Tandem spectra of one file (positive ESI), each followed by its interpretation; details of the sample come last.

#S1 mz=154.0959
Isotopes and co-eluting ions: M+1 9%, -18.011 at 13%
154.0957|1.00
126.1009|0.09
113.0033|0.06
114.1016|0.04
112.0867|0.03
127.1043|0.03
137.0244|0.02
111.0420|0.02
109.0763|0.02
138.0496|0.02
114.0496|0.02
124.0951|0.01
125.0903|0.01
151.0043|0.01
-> Losses from the precursor: CO to 126.1009, C2H2O to 112.0867. Small ions: 126.1009 C6H12N3+, 114.1016 C5H12N3+. Formula: undetermined. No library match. It comes off at 0.8 min. Energy setting: 10.

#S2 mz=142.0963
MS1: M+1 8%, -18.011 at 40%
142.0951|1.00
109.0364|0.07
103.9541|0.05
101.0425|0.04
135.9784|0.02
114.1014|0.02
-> Composition C6H12N3O+; not identified further. This scan alone may not settle the call. It comes off at 0.8 min. Energy setting: 8.9.

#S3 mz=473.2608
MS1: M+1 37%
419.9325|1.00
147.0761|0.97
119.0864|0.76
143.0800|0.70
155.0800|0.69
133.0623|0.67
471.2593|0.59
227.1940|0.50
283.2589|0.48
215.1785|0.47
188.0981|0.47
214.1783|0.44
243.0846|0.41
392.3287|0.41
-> Small ions: 155.0800 C7H11N2O2+, 143.0800 C6H11N2O2+. Formula: undetermined. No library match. It comes off at 0.8 min. Energy setting: 35.4.

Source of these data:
Source: Homo sapiens
Mass spectrometer: Agilent 6550 QTOF
Material: follicular fluid
Method: HILIC positive mode
This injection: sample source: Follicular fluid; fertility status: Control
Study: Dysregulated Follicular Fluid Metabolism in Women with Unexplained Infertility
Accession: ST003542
